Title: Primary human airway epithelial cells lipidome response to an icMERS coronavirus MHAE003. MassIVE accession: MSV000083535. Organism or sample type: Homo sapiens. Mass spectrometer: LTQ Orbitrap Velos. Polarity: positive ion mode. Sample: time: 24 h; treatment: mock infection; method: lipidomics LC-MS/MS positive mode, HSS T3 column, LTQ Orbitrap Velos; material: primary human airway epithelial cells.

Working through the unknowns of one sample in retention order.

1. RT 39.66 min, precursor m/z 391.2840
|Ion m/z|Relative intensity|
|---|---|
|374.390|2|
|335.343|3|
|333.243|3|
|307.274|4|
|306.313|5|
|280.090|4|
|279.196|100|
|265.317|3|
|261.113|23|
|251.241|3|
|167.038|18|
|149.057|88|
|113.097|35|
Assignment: Ion C24H39O4+, likely [M+H]+ of C24H38O4; structure open.
Fragment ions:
  279.196 C17H27O3+
  113.097 C7H13O+

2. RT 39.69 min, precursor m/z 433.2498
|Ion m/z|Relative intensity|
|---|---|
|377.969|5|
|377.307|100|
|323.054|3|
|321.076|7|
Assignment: Ion formula probably C25H38O4P+. This scan alone may not settle the call. Some main peaks are unassigned, so the spectrum may be mixed.

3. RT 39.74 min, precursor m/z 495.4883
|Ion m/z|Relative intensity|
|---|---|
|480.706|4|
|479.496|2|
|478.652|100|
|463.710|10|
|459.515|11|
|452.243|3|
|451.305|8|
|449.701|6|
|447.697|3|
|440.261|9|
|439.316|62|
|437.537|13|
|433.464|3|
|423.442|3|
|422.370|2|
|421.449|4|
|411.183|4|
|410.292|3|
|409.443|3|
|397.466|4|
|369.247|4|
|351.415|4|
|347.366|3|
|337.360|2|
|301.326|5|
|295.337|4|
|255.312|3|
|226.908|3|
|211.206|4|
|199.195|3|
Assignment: The ion is C31H63N2O2+. This scan alone may not settle the call.

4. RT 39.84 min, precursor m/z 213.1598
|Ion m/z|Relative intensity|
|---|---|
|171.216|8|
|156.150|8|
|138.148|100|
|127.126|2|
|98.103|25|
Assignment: Ion formula probably C11H21N2O2+.

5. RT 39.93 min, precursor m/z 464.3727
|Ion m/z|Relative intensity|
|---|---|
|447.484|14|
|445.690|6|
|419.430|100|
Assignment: Ion formula probably C28H50NO4+. Some main peaks are unassigned, so the spectrum may be mixed.

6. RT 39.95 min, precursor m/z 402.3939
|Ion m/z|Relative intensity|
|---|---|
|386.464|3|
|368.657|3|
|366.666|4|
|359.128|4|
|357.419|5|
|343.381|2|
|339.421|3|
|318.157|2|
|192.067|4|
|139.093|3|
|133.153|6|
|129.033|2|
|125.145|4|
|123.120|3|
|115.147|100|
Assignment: Ion formula probably C24H52NO3+.
Fragment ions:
  115.147 C8H19+

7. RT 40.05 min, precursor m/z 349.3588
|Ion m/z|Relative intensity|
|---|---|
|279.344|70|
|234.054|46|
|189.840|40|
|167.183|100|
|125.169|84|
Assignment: Ion formula probably C23H45N2+. This scan alone may not settle the call. Some main peaks are unassigned, so the spectrum may be mixed.

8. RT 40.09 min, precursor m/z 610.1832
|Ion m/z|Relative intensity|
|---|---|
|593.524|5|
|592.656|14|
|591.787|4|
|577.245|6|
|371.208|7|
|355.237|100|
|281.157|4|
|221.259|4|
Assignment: Reads as siloxane background ion. This scan alone may not settle the call.

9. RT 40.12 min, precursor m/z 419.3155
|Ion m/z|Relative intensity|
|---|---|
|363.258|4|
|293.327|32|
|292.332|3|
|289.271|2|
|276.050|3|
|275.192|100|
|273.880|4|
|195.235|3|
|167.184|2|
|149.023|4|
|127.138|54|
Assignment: Ion formula probably C26H43O4+. This scan alone may not settle the call. Some main peaks are unassigned, so the spectrum may be mixed.

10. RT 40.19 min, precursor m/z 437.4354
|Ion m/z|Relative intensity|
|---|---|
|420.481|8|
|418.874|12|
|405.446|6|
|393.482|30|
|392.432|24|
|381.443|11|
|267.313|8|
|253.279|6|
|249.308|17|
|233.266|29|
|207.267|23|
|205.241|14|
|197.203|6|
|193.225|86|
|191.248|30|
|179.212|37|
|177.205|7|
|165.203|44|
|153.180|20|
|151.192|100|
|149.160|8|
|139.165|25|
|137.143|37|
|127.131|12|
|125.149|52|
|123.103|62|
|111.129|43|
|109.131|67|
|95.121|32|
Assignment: The ion is C29H57O2+. This scan alone may not settle the call. Some main peaks are unassigned, so the spectrum may be mixed.

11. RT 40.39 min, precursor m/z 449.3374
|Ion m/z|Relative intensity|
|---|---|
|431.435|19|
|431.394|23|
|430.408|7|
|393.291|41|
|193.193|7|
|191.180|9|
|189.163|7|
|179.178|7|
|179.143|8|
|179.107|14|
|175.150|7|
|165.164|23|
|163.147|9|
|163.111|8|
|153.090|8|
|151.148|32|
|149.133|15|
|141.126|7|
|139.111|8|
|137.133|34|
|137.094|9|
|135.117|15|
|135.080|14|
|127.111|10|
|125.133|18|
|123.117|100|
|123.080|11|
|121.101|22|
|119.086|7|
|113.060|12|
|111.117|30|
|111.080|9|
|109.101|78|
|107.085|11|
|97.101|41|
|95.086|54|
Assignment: Tentative formulas, best first: C26H45N2O4+ (91% of fragment height). Fragments with one fitting formula: 165.164 C12H21+, 151.148 C11H19+, 149.133 C11H17+, 137.133 C10H17+, 135.117 C10H15+, 125.133 C9H17+, 123.117 C9H15+, 121.101 C9H13+, 119.086 C9H11+, 111.117 C8H15+, 109.101 C8H13+, 107.085 C8H11+, 97.101 C7H13+, 95.086 C7H11+.

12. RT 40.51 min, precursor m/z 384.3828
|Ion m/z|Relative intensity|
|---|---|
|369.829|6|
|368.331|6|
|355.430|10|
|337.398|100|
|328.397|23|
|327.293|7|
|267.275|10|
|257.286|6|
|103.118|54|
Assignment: The ion is C24H50NO2+. Some main peaks are unassigned, so the spectrum may be mixed.

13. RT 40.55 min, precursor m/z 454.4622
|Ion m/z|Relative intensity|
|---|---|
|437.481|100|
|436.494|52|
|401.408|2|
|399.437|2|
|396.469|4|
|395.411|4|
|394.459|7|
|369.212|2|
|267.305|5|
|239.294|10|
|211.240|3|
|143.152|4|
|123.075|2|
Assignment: Ion formula probably C29H60NO2+. This scan alone may not settle the call. Some main peaks are unassigned, so the spectrum may be mixed.

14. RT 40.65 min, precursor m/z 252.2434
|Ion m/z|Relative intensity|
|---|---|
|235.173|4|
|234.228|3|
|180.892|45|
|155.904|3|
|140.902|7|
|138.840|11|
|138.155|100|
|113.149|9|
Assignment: The ion is C15H30N3+. This scan alone may not settle the call. Some main peaks are unassigned, so the spectrum may be mixed.

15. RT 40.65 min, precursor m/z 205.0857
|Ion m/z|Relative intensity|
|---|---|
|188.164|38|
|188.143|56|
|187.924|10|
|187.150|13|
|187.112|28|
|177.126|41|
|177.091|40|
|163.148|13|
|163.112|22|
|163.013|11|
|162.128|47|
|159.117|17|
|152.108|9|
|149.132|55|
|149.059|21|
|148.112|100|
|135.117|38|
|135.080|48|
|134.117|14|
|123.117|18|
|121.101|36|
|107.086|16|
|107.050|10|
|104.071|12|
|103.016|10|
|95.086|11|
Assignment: Ion formula probably C12H13O3+. The call may need more than this one scan.

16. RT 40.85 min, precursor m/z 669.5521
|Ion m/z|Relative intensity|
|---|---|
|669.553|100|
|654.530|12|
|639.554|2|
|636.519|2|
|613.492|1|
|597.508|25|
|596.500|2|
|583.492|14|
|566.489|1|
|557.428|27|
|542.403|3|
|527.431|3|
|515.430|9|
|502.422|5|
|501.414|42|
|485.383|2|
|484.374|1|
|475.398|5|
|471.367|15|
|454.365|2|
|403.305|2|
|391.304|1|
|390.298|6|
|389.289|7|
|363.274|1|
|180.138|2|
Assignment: Reads as inorganic or metal-containing ion. This scan alone may not settle the call.
